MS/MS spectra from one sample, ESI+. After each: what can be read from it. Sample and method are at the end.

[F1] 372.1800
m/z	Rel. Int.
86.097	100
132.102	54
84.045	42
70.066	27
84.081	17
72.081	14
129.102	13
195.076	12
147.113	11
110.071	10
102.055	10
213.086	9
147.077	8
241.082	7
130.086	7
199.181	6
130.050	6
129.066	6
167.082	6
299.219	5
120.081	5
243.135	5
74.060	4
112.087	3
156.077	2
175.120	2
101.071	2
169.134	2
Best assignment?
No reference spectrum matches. Formula: undetermined. Low-mass fragments fit 167.082 C8H11N2O2+, 147.113 C6H15N2O2+, 147.077 C5H11N2O3+, 132.102 C6H14NO2+, 130.086 C6H12NO2+, 130.050 C5H8NO3+, 129.066 C5H9N2O2+, 110.071 C5H8N3+, 102.055 C4H8NO2+, 86.097 C5H12N+, 84.081 C5H10N+, 84.045 C4H6NO+, 72.081 C4H10N+, 70.066 C4H8N+. Commonly read as 86.097 (leucine or isoleucine immonium), 84.081 (lysine or pipecolate immonium), 84.045 (glutamate or glutamine fragment), though other structures fit. RT 53 s.

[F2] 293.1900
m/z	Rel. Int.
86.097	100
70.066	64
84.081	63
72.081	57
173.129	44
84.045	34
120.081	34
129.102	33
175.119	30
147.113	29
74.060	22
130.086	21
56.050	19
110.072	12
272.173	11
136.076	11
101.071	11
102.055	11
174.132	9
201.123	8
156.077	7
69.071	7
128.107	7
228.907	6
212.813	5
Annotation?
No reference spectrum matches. Formula: undetermined. Low-mass fragments fit 173.129 C8H17N2O2+, 147.113 C6H15N2O2+, 130.086 C6H12NO2+, 102.055 C4H8NO2+, 101.071 C4H9N2O+, 86.097 C5H12N+, 84.081 C5H10N+, 84.045 C4H6NO+, 74.060 C3H8NO+, 72.081 C4H10N+, 70.066 C4H8N+, 69.071 C5H9+, 56.050 C3H6N+. Commonly read as 86.097 (leucine or isoleucine immonium), 84.081 (lysine or pipecolate immonium), 84.045 (glutamate or glutamine fragment), though other structures fit. RT 85 s.

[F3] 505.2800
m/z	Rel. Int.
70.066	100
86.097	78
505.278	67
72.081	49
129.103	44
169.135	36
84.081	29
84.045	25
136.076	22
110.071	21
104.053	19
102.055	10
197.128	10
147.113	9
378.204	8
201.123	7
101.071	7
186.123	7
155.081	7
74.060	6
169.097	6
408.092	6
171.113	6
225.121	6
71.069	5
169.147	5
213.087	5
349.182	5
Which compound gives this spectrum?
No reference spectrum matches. Formula: undetermined. Low-mass fragments fit 171.113 C8H15N2O2+, 169.097 C8H13N2O2+, 147.113 C6H15N2O2+, 136.076 C8H10NO+, 110.071 C5H8N3+, 102.055 C4H8NO2+, 101.071 C4H9N2O+, 86.097 C5H12N+, 84.081 C5H10N+, 84.045 C4H6NO+, 74.060 C3H8NO+, 72.081 C4H10N+, 70.066 C4H8N+. Commonly read as 136.076 (tyrosine immonium), 110.071 (histidine immonium), 86.097 (leucine or isoleucine immonium), though other structures fit. RT 117 s.

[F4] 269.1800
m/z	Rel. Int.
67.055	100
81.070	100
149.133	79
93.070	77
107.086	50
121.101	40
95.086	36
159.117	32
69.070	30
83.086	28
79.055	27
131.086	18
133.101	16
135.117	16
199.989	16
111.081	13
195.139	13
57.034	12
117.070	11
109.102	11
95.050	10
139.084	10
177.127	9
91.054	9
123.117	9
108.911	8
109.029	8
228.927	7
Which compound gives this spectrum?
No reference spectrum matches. Formula: undetermined. Low-mass fragments fit 149.133 C11H17+, 109.102 C8H13+, 107.086 C8H11+, 95.086 C7H11+, 93.070 C7H9+, 91.054 C7H7+, 83.086 C6H11+, 81.070 C6H9+, 79.055 C6H7+, 69.070 C5H9+, 67.055 C5H7+, 57.034 C3H5O+. RT 254 s.

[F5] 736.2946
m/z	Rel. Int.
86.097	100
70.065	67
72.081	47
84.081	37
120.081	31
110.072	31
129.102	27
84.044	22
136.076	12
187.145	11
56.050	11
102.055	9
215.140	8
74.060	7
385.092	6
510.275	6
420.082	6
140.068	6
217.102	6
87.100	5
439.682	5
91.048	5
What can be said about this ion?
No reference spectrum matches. Formula: undetermined. Low-mass fragments fit 136.076 C8H10NO+, 120.081 C8H10N+, 110.072 C5H8N3+, 102.055 C4H8NO2+, 86.097 C5H12N+, 84.081 C5H10N+, 84.044 C4H6NO+, 74.060 C3H8NO+, 72.081 C4H10N+, 70.065 C4H8N+, 56.050 C3H6N+. Commonly read as 120.081 (phenylalanine immonium), 110.072 (histidine immonium), 86.097 (leucine or isoleucine immonium), though other structures fit. RT 258 s.

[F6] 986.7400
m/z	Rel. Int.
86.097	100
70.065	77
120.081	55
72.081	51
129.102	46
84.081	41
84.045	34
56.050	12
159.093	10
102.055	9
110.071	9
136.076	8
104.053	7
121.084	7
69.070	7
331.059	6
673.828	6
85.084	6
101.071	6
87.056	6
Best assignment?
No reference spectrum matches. Formula: undetermined. Low-mass fragments fit 159.093 C10H11N2+, 136.076 C8H10NO+, 120.081 C8H10N+, 110.071 C5H8N3+, 102.055 C4H8NO2+, 101.071 C4H9N2O+, 87.056 C3H7N2O+, 86.097 C5H12N+, 84.081 C5H10N+, 84.045 C4H6NO+, 72.081 C4H10N+, 70.065 C4H8N+, 69.070 C5H9+, 56.050 C3H6N+. Commonly read as 120.081 (phenylalanine immonium), 86.097 (leucine or isoleucine immonium), 84.081 (lysine or pipecolate immonium), though other structures fit. RT 299 s.

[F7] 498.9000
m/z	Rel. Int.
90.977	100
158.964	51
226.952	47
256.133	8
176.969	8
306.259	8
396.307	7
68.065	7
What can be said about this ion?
Reads as salt cluster ion (C7H3O10F6Na6+). RT 551 s.

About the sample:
Organism or sample type: Mus musculus
MS platform: Q Exactive
Study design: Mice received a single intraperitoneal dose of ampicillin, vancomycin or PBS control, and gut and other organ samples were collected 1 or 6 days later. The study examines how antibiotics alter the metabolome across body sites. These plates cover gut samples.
Material: ileum
Method: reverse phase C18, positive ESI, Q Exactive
Extract: methanol-water (1:1)
Study: ABX 3D Mouse Plates 1-16
